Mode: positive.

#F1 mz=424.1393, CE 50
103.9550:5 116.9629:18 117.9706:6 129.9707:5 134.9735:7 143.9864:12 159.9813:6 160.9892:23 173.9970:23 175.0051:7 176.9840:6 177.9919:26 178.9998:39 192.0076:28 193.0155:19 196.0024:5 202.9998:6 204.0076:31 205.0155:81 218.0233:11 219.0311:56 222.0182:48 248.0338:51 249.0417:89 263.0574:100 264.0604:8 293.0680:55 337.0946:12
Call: Candidate ion formulas, none certain: C15H26N3O9S+ (score 0.18, explains 94%).

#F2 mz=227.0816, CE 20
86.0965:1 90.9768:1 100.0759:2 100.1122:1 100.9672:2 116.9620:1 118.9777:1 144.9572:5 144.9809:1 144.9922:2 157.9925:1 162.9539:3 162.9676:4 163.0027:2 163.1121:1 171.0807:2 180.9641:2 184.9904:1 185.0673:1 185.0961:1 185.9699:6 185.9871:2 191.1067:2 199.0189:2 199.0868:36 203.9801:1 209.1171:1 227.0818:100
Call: Main product ions: 199.0868 C12H11N2O+, 171.0807 C12H11O+. Likely formula C13H10N2O2 ([M+H]+, ion C13H11N2O2+).

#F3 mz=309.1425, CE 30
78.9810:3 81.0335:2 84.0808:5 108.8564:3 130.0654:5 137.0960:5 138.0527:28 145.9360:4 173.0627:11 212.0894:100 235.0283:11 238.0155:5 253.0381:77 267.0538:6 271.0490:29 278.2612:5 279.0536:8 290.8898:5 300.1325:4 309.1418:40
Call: Fragment formulas: 212.0894 C8H15NNaO4+, 138.0527 C5H9NNaO2+, 137.0960 C9H13O+, 130.0654 C9H8N+. Likely formula C13H22N2O5 ([M+Na]+, ion C13H22N2NaO5+).

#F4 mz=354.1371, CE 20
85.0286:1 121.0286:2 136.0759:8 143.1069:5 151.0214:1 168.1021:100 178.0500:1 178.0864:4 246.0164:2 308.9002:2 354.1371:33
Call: Candidate ion formulas, none certain: C17H24NO5S+ (score 0.53, explains 89%); C19H21N3O2P+ (score 0.47, explains 79%). If right, neutral C17H23NO5S, [M+H]+. Low-mass fragments fit 168.1021 C9H14NO2+, 143.1069 C8H15O2+, 136.0759 C8H10NO+.

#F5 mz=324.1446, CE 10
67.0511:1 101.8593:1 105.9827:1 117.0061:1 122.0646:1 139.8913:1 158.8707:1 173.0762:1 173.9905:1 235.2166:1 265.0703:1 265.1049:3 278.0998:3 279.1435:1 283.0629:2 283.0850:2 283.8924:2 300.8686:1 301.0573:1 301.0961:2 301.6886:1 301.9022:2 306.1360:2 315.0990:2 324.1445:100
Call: Tentative composition C16H22NO6+. This scan alone may not settle the call.

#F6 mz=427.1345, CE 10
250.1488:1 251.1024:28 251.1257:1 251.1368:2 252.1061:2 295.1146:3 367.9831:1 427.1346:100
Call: Neutral losses: C6H8O6 to 251.1024.

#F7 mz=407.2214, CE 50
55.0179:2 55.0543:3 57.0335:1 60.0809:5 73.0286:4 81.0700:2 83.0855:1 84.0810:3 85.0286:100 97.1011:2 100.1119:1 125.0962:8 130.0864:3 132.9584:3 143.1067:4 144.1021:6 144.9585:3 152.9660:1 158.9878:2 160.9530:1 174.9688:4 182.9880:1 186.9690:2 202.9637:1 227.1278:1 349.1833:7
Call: Likely formula C18H34N2O6S ([M+H]+, ion C18H35N2O6S+).
Structure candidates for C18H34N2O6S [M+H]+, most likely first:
  CCCCCC(CC(=O)OC(CC(=O)[O-])C[N+](C)(C)C)SCC(N)C(=O)O (in silico): 0.19
  none of these: 0.81

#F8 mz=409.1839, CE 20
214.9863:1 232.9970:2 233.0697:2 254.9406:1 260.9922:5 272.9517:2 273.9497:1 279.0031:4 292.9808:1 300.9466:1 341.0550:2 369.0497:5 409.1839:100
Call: Tentative composition C16H34KO9+. Another ion of the same compound would help confirm this.

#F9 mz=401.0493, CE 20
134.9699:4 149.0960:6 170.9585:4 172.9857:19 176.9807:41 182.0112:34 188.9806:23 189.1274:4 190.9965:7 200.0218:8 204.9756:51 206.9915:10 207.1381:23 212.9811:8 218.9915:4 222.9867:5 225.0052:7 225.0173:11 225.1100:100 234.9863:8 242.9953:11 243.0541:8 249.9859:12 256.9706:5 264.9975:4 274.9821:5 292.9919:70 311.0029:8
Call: Neutral losses: C6H8O6 to 225.0173. Low-mass fragments fit 149.0960 C10H13O+.

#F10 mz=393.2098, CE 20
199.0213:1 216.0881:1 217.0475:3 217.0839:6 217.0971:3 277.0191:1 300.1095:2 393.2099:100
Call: Tentative composition C16H34NaO9+. Another ion of the same compound would help confirm this.

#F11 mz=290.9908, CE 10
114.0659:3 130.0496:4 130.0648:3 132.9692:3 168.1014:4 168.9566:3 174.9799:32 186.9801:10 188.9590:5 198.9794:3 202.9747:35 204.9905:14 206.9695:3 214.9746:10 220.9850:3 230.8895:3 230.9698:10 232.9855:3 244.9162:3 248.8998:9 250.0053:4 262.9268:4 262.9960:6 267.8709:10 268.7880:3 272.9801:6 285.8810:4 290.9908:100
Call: Likely inorganic or metal-containing ion.

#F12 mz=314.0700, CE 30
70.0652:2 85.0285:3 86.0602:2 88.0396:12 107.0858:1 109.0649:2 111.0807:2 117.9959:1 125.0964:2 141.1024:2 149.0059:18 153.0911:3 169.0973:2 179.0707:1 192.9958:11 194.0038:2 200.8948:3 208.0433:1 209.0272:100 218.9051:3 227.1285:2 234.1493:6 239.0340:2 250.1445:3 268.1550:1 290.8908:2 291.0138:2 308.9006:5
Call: Main product ions: 209.0272 C10H9O3S+, 192.9958 C9H5O3S+, 149.0059 C8H5OS+, 88.0396 C3H6NO2+. Likely formula C13H15NO6S ([M+H]+, ion C13H16NO6S+).

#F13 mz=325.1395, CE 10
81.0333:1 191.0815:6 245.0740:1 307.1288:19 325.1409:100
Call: [M+H]+ of C15H20N2O6; best candidate, uncertain: Quinoxalinedione + 2Methyl +, Cc1cc2[nH]c(=O)c(=O)n(CC(O)C(O)C(O)CO)c2cc1C.
Structure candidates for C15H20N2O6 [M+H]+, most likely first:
  Quinoxalinedione + 2Methyl +, Cc1cc2[nH]c(=O)c(=O)n(CC(O)C(O)C(O)CO)c2cc1C: 0.54
  none of these: 0.46

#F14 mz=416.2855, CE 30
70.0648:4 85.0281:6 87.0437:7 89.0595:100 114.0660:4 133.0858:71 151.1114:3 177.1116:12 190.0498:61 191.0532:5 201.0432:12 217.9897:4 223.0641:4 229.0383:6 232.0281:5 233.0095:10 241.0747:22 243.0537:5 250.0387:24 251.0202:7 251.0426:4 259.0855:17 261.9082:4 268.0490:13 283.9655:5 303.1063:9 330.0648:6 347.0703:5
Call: Low-mass fragments fit 133.0858 C6H13O3+, 89.0595 C4H9O2+, 85.0281 C4H5O2+.

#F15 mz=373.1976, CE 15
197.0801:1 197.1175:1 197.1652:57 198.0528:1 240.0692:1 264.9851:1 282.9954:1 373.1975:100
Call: Candidate ion formulas, none certain: C17H29N2O7+ (score 0.55, explains 72%). Neutral losses: C6H8O6 to 197.1652.

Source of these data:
Species named by the depositors: Homo sapiens
Dataset: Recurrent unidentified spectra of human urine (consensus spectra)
